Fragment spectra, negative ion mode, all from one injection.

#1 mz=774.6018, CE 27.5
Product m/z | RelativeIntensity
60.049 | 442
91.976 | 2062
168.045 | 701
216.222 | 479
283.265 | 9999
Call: C43H85NO8P-; most likely C43H86NO8P as [M-H]-. No structure assigned. Likely class: Glycerophospholipids. tR 15.0 min.
Peak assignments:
- 283.265: C18H35O2-
- 168.045: C11H6NO-
Possible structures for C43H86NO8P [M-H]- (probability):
- 1,2-Distearoyl-glycero-3-phospho-N,N-dimethylethanolamine, CCCCCCCCCCCCCCCCCC(=O)OCC(COP(=O)(O)OCCN(C)C)OC(=O)CCCCCCCCCCCCCCCCC: 0.39
- something else: 0.61

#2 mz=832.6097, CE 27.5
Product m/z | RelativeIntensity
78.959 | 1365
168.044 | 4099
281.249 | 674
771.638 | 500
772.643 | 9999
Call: Ion formula probably C45H87NO10P-. Some main peaks are unassigned, so the spectrum may be mixed. The spectrum may be mixed. tR 15.0 min.

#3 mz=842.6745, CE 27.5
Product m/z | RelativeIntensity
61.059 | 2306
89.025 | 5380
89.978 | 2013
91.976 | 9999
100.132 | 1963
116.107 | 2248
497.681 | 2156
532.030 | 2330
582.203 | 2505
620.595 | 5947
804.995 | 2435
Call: Tentatively the lipid HexCer 42:1;O4 (C48H93NO10, [M-H]-). tR 15.4 min.

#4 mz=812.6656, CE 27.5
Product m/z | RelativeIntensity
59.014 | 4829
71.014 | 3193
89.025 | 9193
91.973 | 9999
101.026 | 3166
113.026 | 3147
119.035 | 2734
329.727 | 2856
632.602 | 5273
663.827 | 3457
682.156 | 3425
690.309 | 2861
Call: Ion formula probably C47H90NO9-. A better scan would help confirm this. tR 15.9 min.
Peak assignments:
- 632.602: C41H78NO3-
- 119.035: C4H7O4-
- 101.026: C4H5O3-
- 89.025: C3H5O3-
- 71.014: C3H3O2-
- 59.014: C2H3O2-

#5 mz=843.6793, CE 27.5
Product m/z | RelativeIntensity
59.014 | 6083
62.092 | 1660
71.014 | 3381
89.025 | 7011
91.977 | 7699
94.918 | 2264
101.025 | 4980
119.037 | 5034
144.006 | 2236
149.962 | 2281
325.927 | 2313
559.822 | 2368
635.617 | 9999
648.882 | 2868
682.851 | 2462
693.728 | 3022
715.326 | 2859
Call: Ion formula probably C48H92NO10-. What was isolated is the M+1 isotope of that ion. tR 16.0 min.

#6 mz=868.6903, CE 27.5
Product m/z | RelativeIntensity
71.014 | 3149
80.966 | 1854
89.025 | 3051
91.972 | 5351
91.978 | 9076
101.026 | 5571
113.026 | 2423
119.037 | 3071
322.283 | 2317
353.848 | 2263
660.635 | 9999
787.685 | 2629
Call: Ion formula probably C50H94NO10-. A better scan would help confirm this. tR 16.0 min.
Peak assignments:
- 660.635: C43H82NO3-
- 101.026: C4H5O3-
- 89.025: C3H5O3-
- 71.014: C3H3O2-

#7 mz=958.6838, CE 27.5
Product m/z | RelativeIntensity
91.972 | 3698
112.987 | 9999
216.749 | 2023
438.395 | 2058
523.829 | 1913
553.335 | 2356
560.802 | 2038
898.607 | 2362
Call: Ion formula probably C50H97NNaO14-. This ion alone may not settle the call. tR 16.0 min.
Peak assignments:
- 553.335: C28H50NaO9-
- 112.987: C4HO4-

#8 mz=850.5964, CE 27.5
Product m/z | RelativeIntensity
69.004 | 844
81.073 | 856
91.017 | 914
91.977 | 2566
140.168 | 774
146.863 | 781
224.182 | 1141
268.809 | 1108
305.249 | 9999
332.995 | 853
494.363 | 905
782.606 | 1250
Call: Ion formula probably C48H85NO9P-. tR 16.3 min.
Peak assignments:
- 305.249: C20H33O2-
- 81.073: C6H9-

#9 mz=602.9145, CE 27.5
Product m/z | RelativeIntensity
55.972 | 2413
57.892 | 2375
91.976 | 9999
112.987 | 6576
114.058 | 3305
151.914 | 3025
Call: Likely inorganic or metal-containing ion. tR 16.3 min.

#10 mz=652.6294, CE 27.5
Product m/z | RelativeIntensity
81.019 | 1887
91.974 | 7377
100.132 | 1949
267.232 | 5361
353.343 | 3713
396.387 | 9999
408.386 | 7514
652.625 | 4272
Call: Tentatively the lipid Cer 41:0;O3 (C41H83NO4, [M-H]-). tR 16.5 min.
Peak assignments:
- 652.625: C41H82NO4- (precursor)
- 408.386: C26H50NO2-
- 396.387: C25H50NO2-
- 353.343: C23H45O2-
- 267.232: C17H31O2-
- 81.019: CH5O4-

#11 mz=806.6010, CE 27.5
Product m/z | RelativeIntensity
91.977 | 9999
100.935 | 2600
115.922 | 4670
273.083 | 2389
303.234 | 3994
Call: Ion formula probably C47H85NO7P-. A better scan would help confirm this. Some main peaks are unassigned, so the spectrum may be mixed. tR 16.6 min.

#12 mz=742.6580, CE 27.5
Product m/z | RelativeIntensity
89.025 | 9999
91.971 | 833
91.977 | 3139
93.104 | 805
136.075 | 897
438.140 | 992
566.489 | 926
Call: Tentatively the lipid Cer 42:0;O4 (C42H85NO5, [M+CH3COO]-). tR 16.7 min.
Peak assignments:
- 89.025: C3H5O3-

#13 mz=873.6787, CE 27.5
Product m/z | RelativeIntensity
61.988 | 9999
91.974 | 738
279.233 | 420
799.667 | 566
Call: Ion formula probably C49H95NO9P-. What was isolated is the M+1 isotope of that ion. tR 16.9 min.

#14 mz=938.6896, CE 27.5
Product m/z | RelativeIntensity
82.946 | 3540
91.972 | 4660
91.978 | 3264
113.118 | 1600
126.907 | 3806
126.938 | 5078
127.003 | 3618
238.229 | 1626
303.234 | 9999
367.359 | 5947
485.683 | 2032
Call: Ion formula probably C51H97NNaO12-. This ion alone may not settle the call. Some main peaks are unassigned, so the spectrum may be mixed. tR 17.0 min.

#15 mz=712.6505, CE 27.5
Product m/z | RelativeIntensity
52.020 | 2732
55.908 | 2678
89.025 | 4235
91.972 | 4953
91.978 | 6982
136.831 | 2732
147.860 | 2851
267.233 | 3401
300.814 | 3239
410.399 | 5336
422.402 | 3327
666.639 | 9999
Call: Ion formula probably C43H86NO6-. This ion alone may not settle the call. tR 17.2 min.
Peak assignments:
- 666.639: C42H84NO4-
- 422.402: C27H52NO2-
- 410.399: C26H52NO2-
- 267.233: C17H31O2-
- 89.025: C3H5O3-
- 52.020: C3H2N-

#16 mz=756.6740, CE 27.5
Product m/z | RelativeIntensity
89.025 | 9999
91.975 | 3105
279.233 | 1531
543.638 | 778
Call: Tentatively the lipid Cer 43:0;O4 (C43H87NO5, [M+CH3COO]-). tR 17.3 min.
Peak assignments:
- 279.233: C18H31O2-
- 89.025: C3H5O3-

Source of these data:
Organism: Mus musculus
Acquired on: Thermo Q Exactive Orbitrap
Material: blood plasma
Treatment: vehicle
Medium: linoleic acid-enriched diet
Sample metadata: chromatography: Reversed phase; Thermo Acclaim C30 (150 x 2.1mm,3um); sample source: Plasma; diet: LA
Dataset: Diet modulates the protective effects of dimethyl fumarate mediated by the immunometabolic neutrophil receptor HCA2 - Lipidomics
